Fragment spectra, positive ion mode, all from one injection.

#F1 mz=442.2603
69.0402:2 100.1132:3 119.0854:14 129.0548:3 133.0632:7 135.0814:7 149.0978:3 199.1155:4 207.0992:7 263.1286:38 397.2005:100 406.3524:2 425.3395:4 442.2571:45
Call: Small ions: 135.0814 C9H11O+, 119.0854 C9H11+. Formula: undetermined. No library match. Eluted at 69 s.

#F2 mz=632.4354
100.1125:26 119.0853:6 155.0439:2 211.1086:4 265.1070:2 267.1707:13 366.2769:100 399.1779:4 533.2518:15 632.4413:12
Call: Small ions: 119.0853 C9H11+, 100.1125 C6H14N+. Formula: undetermined. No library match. Eluted at 71 s.

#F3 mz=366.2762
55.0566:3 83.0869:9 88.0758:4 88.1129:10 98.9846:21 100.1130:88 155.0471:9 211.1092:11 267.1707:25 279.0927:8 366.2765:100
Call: Tentative composition C18H41NO4P+. Class: Organic phosphoric acids and derivatives. (p = 0.69). Eluted at 72 s.
Peak formulas, by exact mass: 366.2765 = precursor; 267.1707 = C12H28O4P+; 211.1092 = C8H20O4P+; 155.0471 = C4H12O4P+; 100.1130 = C6H14N+; 98.9846 = H4O4P+; 88.1129 = C5H14N+; 88.0758 = C4H10NO+

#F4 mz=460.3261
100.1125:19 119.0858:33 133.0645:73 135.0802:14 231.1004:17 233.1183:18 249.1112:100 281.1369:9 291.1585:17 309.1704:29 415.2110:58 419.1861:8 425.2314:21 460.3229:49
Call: Small ions: 119.0858 C9H11+, 100.1125 C6H14N+. Formula: undetermined. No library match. Eluted at 73 s.

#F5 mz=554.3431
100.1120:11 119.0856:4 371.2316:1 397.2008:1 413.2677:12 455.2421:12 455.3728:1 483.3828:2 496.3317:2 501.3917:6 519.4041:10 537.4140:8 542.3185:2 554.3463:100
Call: Small ions: 119.0856 C9H11+, 100.1120 C6H14N+. Formula: undetermined. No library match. Eluted at 73 s.

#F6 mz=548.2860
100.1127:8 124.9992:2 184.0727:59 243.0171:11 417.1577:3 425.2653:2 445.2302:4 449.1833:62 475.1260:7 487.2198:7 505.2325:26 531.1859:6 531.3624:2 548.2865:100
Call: Small ions: 100.1127 C6H14N+. Formula: undetermined. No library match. Eluted at 78 s.

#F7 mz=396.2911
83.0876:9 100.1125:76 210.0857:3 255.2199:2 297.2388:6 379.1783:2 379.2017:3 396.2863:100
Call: Small ions: 100.1125 C6H14N+. Formula candidates: C26H38NO2+ (score 0.21, explains 45%). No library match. Eluted at 80 s.

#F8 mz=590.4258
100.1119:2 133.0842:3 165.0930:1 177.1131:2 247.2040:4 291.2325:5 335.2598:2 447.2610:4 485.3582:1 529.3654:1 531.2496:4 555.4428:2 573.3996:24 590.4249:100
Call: Tentatively CCCCCCCCCc1ccc(OCCOCCOCCOCCOCCOCCOCCOCCO)cc1 (C31H56O9, [M+NH4]+). A better scan would help confirm this. (p = 0.54). Eluted at 81 s.
Peak formulas, by exact mass: 590.4249 = precursor; 573.3996 = C31H57O9+; 447.2610 = C22H39O9+; 291.2325 = C19H31O2+
Structure candidates for C31H56O9 [M+NH4]+, most likely first: CCCCCCCCCc1ccc(OCCOCCOCCOCCOCCOCCOCCOCCO)cc1 0.54; CCCCC(CCCC)c1ccc(OCCOCCOCCOCCOCCOCCOCCOCCO)cc1 0.03; something else 0.43

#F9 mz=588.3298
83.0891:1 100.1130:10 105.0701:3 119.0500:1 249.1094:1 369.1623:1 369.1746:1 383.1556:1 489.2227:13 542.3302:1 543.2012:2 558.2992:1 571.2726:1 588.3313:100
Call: Small ions: 105.0701 C8H9+, 100.1130 C6H14N+. Formula: undetermined. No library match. Eluted at 83 s.

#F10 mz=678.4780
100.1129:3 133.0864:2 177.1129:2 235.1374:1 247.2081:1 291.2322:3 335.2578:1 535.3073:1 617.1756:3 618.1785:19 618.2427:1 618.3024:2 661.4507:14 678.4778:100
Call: Composition C35H68NO11+; not identified further. Eluted at 84 s.

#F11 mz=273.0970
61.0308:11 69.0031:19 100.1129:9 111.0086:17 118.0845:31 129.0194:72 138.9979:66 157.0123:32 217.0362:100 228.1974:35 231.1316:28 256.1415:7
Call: Tentative composition C12H17O7+. A better scan would help confirm this. Eluted at 85 s.

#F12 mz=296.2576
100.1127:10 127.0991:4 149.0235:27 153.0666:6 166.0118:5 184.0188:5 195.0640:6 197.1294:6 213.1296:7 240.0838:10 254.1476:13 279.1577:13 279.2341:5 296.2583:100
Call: Tentative composition C18H34NO2+. Eluted at 85 s.

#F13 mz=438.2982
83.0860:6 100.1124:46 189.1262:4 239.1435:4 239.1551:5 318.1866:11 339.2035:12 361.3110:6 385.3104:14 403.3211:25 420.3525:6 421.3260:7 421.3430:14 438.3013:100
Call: Small ions: 100.1124 C6H14N+, 83.0860 C6H11+. Formula: undetermined. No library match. Eluted at 90 s.

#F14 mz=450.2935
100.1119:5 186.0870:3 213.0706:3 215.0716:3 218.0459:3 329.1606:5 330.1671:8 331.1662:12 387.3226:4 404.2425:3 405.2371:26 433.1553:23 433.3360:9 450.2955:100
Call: Mass differences fit C2H7N to 405.2371. Small ions: 100.1119 C6H14N+. Formula: undetermined. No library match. Eluted at 90 s.

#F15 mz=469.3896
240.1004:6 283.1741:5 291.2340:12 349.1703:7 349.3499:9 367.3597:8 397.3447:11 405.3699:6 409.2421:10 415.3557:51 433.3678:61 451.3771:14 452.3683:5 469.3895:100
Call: C28H53O5+; most likely C28H52O5 as [M+H]+. No structure assigned. (p = 0.85). Eluted at 91 s.
Peak formulas, by exact mass: 469.3895 = precursor; 451.3771 = C28H51O4+; 433.3678 = C28H49O3+; 415.3557 = C28H47O2+; 397.3447 = C28H45O+

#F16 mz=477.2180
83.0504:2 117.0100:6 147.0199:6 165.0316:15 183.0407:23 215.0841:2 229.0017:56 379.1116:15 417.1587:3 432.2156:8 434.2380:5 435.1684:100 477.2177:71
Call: Tentative composition C22H39O7P2+. Class: Benzene and substituted derivatives. (p = 0.74). Eluted at 95 s.
Peak formulas, by exact mass: 477.2177 = precursor; 435.1684 = C19H33O7P2+; 229.0017 = C5H11O6P2+; 165.0316 = C5H10O4P+; 147.0199 = C5H8O3P+

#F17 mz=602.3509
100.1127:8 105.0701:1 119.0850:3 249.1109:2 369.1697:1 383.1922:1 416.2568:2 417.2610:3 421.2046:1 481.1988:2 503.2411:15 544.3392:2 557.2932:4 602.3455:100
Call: Mass differences fit C2H7N to 557.2932. Small ions: 119.0850 C9H11+, 105.0701 C8H9+, 100.1127 C6H14N+. Formula: undetermined. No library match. Eluted at 99 s.

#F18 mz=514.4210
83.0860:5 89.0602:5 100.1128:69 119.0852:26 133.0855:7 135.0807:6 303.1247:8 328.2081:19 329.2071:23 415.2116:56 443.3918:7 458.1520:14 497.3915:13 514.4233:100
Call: Small ions: 135.0807 C9H11O+, 119.0852 C9H11+, 100.1128 C6H14N+, 89.0602 C4H9O2+, 83.0860 C6H11+. Formula: undetermined. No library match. Eluted at 101 s.

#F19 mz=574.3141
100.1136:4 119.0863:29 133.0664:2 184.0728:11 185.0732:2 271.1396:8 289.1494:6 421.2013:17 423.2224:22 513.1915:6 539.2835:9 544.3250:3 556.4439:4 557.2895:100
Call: Mass differences fit NH3 to 557.2895. Small ions: 119.0863 C9H11+. Formula candidates: C27H48N3O8S+ (score 0.28, explains 75%). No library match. Eluted at 101 s.

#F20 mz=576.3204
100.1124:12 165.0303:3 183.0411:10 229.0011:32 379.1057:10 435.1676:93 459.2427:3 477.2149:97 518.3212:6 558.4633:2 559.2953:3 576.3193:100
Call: Small ions: 100.1124 C6H14N+. Formula candidates: C28H52NO7P2+ (score 0.23, explains 97%). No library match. Eluted at 101 s.

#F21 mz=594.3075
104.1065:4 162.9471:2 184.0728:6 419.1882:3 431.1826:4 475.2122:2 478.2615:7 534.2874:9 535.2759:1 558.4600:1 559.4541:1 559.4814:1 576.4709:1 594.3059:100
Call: Mass differences fit C2H4O2 to 534.2874. Small ions: 104.1065 C5H14NO+. Formula: undetermined. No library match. Eluted at 102 s.

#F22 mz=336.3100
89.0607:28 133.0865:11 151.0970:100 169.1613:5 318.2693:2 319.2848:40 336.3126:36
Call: Likely Triethylene Glycol Monododecyl Ether, CCCCCCCCCCCCOCCOCCOCCO or a close isomer (C18H38O4, [M+NH4]+). Class: Organooxygen compounds. (p = 0.80). Eluted at 107 s.
Peak formulas, by exact mass: 336.3126 = precursor; 319.2848 = C18H39O4+; 151.0970 = C6H15O4+
Structure candidates for C18H38O4 [M+NH4]+, most likely first: Triethylene Glycol Monododecyl Ether, CCCCCCCCCCCCOCCOCCOCCO 0.80; 2-[2-[2-(10-methylundecoxy)ethoxy]ethoxy]ethanol, CC(C)CCCCCCCCCOCCOCCOCCO 0.03; something else 0.17

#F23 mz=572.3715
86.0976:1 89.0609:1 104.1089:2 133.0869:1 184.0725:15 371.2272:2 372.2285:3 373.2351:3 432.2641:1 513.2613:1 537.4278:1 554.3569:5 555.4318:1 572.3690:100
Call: Tentative composition C30H55NO7P+. Class: Glycerophospholipids. (p = 0.65). Eluted at 109 s.
Peak formulas, by exact mass: 572.3690 = precursor; 554.3569 = C30H53NO6P+; 373.2351 = C16H38O7P+; 372.2285 = C19H35NO4P+; 184.0725 = C5H15NO4P+

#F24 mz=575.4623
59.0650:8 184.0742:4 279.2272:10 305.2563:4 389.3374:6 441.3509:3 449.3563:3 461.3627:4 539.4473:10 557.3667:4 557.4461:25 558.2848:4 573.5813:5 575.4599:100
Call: Tentative composition C36H63O5+. A better scan would help confirm this. Eluted at 109 s.

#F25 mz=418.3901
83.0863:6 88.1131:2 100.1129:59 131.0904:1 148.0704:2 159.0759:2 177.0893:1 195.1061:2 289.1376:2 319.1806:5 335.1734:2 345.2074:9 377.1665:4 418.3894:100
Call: Small ions: 100.1129 C6H14N+, 83.0863 C6H11+. Formula candidates: C24H52NO4+ (score 0.41, explains 39%). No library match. Eluted at 110 s.

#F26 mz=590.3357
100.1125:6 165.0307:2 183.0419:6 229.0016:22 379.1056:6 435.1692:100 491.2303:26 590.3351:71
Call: Small ions: 100.1125 C6H14N+. Formula candidates: C29H54NO7P2+ (score 0.22, explains 92%). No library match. Eluted at 112 s.

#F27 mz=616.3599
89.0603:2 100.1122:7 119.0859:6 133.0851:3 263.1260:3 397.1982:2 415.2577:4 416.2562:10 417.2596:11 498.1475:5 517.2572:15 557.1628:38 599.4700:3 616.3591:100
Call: Tentative composition C29H56NNaO9P+. This ion alone may not settle the call. Eluted at 112 s.

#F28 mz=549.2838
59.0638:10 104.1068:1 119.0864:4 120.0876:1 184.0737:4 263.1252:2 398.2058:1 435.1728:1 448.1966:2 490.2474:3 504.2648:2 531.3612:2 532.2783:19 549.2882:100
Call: Mass differences fit CH3NO to 504.2648. Small ions: 119.0864 C9H11+, 104.1068 C5H14NO+. Formula: undetermined. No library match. Eluted at 114 s.

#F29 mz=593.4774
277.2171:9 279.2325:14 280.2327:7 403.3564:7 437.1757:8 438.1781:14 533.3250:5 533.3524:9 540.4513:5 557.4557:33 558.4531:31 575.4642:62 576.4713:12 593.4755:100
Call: Composition C36H65O6+; not identified further. A better scan would help confirm this. (p = 0.92). Eluted at 114 s.
Peak formulas, by exact mass: 593.4755 = precursor; 576.4713 = C36H64O5+•; 575.4642 = C36H63O5+; 557.4557 = C36H61O4+; 403.3564 = C27H47O2+; 279.2325 = C18H31O2+; 277.2171 = C18H29O2+

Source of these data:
Organism or sample type: Homo sapiens
Sample: clinical group: scleroderma, high risk, borderline pulmonary pressures; treatment: rest; method: reversed-phase LC-MS, positive mode, QTOF; material: plasma
Title: Metabolomics Workbench ST000763 - GNPS - Untargeted metabolomics and lipidomics of scleroderma PAH discovery cohort
Tags: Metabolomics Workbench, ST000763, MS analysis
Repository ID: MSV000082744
